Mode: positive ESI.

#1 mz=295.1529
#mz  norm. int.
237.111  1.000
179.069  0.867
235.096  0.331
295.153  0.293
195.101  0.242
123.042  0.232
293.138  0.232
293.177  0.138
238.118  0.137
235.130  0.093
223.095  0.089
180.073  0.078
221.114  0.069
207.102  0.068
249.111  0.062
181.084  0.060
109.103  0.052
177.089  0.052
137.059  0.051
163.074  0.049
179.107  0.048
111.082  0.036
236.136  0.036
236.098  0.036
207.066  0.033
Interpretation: Ion formula probably C14H24NaO5+. (p = 0.80). Eluted at 12.5 min.
Fragment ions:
m/z 249.111 C12H18NaO4+ (C2H6O lost)
m/z 235.096 C11H16NaO4+ (C3H8O lost)
m/z 223.095 C10H16NaO4+ (C4H8O lost)
m/z 181.084 C8H14NaO3+
m/z 163.074 C8H12NaO2+
m/z 109.103 C8H13+
Structure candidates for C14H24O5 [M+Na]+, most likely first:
1,2-bis[(4S)-2,2-dimethyl-1,3-dioxolan-4-yl]but-3-en-2-ol, C=CC(O)(CC1COC(C)(C)O1)C1COC(C)(C)O1, p=0.16
not listed, p=0.84

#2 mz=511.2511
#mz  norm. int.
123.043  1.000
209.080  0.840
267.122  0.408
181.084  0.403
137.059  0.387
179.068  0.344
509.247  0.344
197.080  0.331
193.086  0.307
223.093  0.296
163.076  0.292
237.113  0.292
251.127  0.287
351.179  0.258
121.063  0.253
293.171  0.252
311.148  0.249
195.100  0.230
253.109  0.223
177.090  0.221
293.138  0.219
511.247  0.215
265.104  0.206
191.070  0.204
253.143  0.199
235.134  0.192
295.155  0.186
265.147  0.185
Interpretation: Ion formula probably C22H35N6O8+. The call may need more than this one scan. (p = 0.65). Eluted at 12.2 min.
Fragment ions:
m/z 293.171 C12H25N2O6+
m/z 193.086 C7H9N6O+
m/z 163.076 C10H11O2+
Structure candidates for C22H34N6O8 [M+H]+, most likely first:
CC(NC(=O)C1CCCN1C(=O)CNC(=O)C1CC(O)CN1C(=O)C1CCCN1C(=O)CN)C(=O)O, p=0.39
not listed, p=0.61

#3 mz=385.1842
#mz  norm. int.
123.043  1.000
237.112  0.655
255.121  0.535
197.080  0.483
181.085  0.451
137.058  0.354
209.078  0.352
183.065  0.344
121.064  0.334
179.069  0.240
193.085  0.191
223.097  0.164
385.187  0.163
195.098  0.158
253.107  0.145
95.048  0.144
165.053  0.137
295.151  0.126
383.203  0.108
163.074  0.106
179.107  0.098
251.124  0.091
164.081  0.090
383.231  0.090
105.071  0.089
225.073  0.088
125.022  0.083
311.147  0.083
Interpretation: Ion formula probably C17H30NaO8+. (p = 0.60). Eluted at 12.3 min.
Fragment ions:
m/z 385.187 C17H30NaO8+ (precursor)
m/z 311.147 C14H24NaO6+ (C3H6O2 lost)
m/z 255.121 C11H20NaO5+
m/z 253.107 C11H18NaO5+
m/z 223.097 C10H16NaO4+
m/z 193.085 C9H14NaO3+
m/z 183.065 C7H12NaO4+
m/z 181.085 C8H14NaO3+
m/z 165.053 C7H10NaO3+
m/z 163.074 C8H12NaO2+
m/z 125.022 C4H6NaO3+
m/z 105.071 C8H9+
m/z 95.048 C4H8NaO+

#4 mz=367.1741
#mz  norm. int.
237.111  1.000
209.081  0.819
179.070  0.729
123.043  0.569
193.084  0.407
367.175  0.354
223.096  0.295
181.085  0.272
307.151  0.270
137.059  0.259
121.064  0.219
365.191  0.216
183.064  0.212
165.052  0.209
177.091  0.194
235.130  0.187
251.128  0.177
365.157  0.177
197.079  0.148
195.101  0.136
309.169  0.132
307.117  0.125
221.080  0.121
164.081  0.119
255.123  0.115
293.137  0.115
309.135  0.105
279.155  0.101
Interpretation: Ion formula probably C17H28NaO7+. The call may need more than this one scan. (p = 0.67). Eluted at 12.4 min.
Fragment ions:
m/z 367.175 C17H28NaO7+ (precursor)
m/z 309.169 C15H26NaO5+ (C2H2O2 lost)
m/z 307.117 C14H20NaO6+ (C3H8O lost)
m/z 293.137 C14H22NaO5+ (C3H6O2 lost)
m/z 223.096 C10H16NaO4+
m/z 221.080 C10H14NaO4+
m/z 193.084 C9H14NaO3+
m/z 183.064 C7H12NaO4+
m/z 181.085 C8H14NaO3+
m/z 165.052 C7H10NaO3+

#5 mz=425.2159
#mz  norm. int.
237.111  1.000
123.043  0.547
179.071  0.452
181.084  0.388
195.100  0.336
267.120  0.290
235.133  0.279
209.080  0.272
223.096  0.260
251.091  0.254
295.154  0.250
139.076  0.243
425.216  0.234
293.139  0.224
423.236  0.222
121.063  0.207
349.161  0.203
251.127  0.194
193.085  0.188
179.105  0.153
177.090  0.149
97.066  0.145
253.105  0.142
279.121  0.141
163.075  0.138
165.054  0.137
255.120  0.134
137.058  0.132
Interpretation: Likely formula C20H34O8 ([M+Na]+, ion C20H34NaO8+). This scan alone may not settle the call. (p = 0.86). Eluted at 12.0 min.
Fragment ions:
m/z 425.216 C20H34NaO8+ (precursor)
m/z 293.139 C14H22NaO5+
m/z 279.121 C13H20NaO5+
m/z 255.120 C11H20NaO5+
m/z 253.105 C11H18NaO5+
m/z 251.091 C11H16NaO5+
m/z 223.096 C10H16NaO4+
m/z 193.085 C9H14NaO3+
m/z 165.054 C7H10NaO3+
m/z 139.076 C8H11O2+
m/z 97.066 C6H9O+

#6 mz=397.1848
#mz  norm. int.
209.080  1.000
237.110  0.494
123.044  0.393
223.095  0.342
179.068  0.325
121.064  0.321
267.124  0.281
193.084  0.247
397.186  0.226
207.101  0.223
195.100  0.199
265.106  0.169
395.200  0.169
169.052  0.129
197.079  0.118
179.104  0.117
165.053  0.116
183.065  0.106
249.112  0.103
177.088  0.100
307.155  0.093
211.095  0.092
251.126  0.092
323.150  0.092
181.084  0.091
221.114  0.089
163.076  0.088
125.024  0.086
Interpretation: Likely formula C18H30O8 ([M+Na]+, ion C18H30NaO8+). This scan alone may not settle the call. (p = 0.84). Eluted at 12.4 min.
Fragment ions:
m/z 397.186 C18H30NaO8+ (precursor)
m/z 265.106 C12H18NaO5+
m/z 249.112 C12H18NaO4+
m/z 223.095 C10H16NaO4+
m/z 211.095 C9H16NaO4+
m/z 207.101 C10H16NaO3+
m/z 193.084 C9H14NaO3+
m/z 183.065 C7H12NaO4+
m/z 181.084 C8H14NaO3+
m/z 169.052 C8H9O4+
m/z 165.053 C7H10NaO3+
m/z 125.024 C6H5O3+

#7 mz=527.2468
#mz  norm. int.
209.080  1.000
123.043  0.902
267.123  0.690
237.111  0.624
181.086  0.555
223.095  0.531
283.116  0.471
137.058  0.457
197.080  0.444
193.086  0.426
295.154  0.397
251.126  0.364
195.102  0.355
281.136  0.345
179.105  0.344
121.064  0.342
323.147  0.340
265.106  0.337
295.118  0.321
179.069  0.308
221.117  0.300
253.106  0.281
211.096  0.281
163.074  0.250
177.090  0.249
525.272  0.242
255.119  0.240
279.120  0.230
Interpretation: Formula candidates: C24H40NaO11+, score 0.09. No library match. Eluted at 12.5 min.

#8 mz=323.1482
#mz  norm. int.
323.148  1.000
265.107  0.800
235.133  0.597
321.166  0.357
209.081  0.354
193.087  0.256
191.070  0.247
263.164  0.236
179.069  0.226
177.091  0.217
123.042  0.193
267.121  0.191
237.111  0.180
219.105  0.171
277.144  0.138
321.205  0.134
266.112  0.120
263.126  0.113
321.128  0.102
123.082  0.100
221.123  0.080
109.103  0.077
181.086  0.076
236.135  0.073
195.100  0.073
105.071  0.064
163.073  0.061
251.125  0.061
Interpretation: Likely formula C15H24O6 ([M+Na]+, ion C15H24NaO6+). This scan alone may not settle the call. (p = 0.83). Eluted at 12.2 min.
Fragment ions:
m/z 323.148 C15H24NaO6+ (precursor)
m/z 277.144 C14H22NaO4+ (CH2O2 lost)
m/z 265.107 C12H18NaO5+ (C3H6O lost)
m/z 263.126 C13H20NaO4+ (C2H4O2 lost)
m/z 219.105 C13H15O3+
m/z 191.070 C9H12NaO3+
m/z 109.103 C8H13+
m/z 105.071 C8H9+

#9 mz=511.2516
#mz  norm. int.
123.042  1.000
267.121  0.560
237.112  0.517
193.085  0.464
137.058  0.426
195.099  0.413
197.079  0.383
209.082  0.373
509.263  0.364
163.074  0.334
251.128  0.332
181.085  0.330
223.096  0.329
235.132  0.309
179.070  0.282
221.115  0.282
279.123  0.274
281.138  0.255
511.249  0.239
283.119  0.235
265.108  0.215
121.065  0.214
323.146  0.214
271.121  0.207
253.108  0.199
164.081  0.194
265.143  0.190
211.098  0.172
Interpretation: Ion formula probably C22H35N6O8+. The call may need more than this one scan. (p = 0.68). Eluted at 12.2 min.
Fragment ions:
m/z 323.146 C12H23N2O8+

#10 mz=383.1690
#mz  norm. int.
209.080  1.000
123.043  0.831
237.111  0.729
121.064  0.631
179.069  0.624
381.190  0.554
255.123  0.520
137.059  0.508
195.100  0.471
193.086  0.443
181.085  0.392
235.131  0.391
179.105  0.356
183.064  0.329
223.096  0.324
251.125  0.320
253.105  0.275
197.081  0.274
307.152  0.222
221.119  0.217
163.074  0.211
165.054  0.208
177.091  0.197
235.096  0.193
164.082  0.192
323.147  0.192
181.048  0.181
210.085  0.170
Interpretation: Likely formula C17H28O8 ([M+Na]+, ion C17H28NaO8+). (p = 0.88). Eluted at 12.5 min.
Fragment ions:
m/z 323.147 C15H24NaO6+ (C2H4O2 lost)
m/z 307.152 C15H24NaO5+ (C2H4O3 lost)
m/z 253.105 C11H18NaO5+
m/z 235.096 C11H16NaO4+
m/z 223.096 C10H16NaO4+
m/z 183.064 C7H12NaO4+
m/z 181.085 C8H14NaO3+
m/z 181.048 C7H10NaO4+
m/z 165.054 C7H10NaO3+
m/z 163.074 C8H12NaO2+

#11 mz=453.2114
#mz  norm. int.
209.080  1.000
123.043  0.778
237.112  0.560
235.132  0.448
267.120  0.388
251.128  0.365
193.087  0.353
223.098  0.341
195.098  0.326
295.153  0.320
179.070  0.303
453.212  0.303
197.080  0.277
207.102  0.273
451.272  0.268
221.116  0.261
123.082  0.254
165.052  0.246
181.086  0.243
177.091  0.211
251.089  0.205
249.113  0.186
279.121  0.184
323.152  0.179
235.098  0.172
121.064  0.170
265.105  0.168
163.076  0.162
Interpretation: Likely formula C21H34O9 ([M+Na]+, ion C21H34NaO9+). (p = 0.76). Eluted at 12.2 min.
Fragment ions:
m/z 453.212 C21H34NaO9+ (precursor)
m/z 279.121 C13H20NaO5+
m/z 265.105 C12H18NaO5+
m/z 235.098 C13H15O4+
m/z 221.116 C11H18NaO3+

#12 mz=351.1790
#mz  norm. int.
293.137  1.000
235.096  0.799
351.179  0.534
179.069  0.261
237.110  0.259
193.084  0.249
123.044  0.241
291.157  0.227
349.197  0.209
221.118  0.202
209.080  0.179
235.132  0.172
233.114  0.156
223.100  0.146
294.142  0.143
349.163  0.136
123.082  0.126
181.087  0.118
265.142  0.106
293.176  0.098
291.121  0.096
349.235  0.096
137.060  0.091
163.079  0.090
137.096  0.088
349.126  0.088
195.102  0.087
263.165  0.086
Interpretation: Likely formula C17H28O6 ([M+Na]+, ion C17H28NaO6+). (p = 0.83). Eluted at 12.1 min.
Fragment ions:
m/z 351.179 C17H28NaO6+ (precursor)
m/z 293.137 C14H22NaO5+ (C3H6O lost)
m/z 291.157 C15H24NaO4+ (C2H4O2 lost)
m/z 291.121 C14H20NaO5+ (C3H8O lost)
m/z 265.142 C13H22NaO4+ (C4H6O2 lost)
m/z 235.096 C11H16NaO4+
m/z 223.100 C12H15O4+
m/z 193.084 C9H14NaO3+
m/z 137.096 C7H14NaO+

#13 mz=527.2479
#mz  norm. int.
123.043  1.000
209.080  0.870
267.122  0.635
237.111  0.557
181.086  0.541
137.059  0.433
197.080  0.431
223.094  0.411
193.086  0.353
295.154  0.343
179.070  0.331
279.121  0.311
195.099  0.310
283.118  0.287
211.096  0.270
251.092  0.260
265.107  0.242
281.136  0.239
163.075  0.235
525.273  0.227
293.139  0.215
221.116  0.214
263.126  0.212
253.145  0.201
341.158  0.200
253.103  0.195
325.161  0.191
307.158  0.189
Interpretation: Formula candidates: C24H40NaO11+, score 0.09. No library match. Eluted at 12.5 min.

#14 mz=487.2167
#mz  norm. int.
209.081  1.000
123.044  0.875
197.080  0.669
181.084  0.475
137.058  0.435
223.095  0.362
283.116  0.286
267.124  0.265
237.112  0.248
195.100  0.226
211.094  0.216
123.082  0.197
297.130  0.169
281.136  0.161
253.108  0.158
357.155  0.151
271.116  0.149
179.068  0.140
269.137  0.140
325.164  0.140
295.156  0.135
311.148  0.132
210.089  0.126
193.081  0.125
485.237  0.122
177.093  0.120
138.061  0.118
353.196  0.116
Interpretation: Losses from the precursor: C6H10O5 to 325.164. Formula: undetermined. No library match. Eluted at 12.3 min.

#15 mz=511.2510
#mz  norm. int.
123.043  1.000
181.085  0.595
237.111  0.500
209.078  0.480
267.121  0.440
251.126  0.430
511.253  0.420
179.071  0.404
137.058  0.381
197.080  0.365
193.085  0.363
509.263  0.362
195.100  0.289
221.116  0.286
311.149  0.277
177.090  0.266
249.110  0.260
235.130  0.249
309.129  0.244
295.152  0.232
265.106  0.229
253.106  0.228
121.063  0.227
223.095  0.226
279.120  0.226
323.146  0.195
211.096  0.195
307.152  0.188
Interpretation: Ion formula probably C22H35N6O8+. The call may need more than this one scan. (p = 0.69). Eluted at 12.3 min.
Fragment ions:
m/z 511.253 C22H35N6O8+ (precursor)
m/z 323.146 C12H23N2O8+
Structure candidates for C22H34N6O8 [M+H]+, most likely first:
CC(NC(=O)C1CCCN1C(=O)CNC(=O)C1CC(O)CN1C(=O)C1CCCN1C(=O)CN)C(=O)O, p=0.45
not listed, p=0.55

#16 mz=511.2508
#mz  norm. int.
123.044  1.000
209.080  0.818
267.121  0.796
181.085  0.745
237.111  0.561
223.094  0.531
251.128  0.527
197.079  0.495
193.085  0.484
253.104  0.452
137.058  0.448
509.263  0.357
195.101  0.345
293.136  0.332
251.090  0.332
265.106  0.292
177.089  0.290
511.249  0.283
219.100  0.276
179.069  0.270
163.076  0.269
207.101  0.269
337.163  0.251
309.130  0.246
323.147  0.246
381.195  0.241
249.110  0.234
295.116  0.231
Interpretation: Ion formula probably C22H35N6O8+. The call may need more than this one scan. (p = 0.58). Eluted at 12.4 min.
Fragment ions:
m/z 309.130 C11H21N2O8+
m/z 293.136 C11H21N2O7+
m/z 181.085 C6H9N6O+
m/z 163.076 C10H11O2+

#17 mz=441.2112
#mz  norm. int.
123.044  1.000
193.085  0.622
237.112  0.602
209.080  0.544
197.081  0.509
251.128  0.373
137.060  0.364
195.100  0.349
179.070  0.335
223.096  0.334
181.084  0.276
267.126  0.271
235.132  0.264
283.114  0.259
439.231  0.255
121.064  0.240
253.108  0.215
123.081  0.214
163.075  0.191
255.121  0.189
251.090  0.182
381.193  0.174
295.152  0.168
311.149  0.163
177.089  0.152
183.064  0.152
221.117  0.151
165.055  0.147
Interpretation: Losses from the precursor: C2H4O2 to 381.193. Formula: undetermined. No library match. Eluted at 12.2 min.

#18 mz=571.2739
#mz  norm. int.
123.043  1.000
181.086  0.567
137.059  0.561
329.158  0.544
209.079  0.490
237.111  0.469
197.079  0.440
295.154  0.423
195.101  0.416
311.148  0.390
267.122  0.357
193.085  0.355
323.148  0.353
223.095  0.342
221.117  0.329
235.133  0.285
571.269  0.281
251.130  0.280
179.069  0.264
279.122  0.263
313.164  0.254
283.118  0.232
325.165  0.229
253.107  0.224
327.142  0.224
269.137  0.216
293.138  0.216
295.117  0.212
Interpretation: Formula candidates: C26H44NaO12+, score 0.10. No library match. Eluted at 12.2 min.

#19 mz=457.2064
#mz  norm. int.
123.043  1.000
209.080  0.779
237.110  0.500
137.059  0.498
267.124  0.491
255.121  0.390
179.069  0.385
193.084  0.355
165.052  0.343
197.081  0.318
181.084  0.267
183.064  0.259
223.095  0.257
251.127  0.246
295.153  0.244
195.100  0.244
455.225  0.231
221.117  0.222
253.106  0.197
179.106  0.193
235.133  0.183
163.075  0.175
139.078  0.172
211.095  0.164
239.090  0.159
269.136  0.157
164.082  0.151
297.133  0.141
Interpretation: Likely formula C20H34O10 ([M+Na]+, ion C20H34NaO10+). This scan alone may not settle the call. (p = 0.80). Eluted at 12.2 min.
Fragment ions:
m/z 269.136 C12H22NaO5+
m/z 255.121 C11H20NaO5+
m/z 253.106 C11H18NaO5+
m/z 223.095 C10H16NaO4+
m/z 211.095 C9H16NaO4+
m/z 193.084 C9H14NaO3+
m/z 183.064 C7H12NaO4+
m/z 181.084 C8H14NaO3+
m/z 165.052 C7H10NaO3+
m/z 163.075 C8H12NaO2+
m/z 139.078 C8H11O2+

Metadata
Acquired on: maXis
Preparation in this study: Foodomics extraction protocol for silage samples; LC-MS on a maXis QTOF instrument.
Run type: standard
Title: Corn silage samples 2017-2018
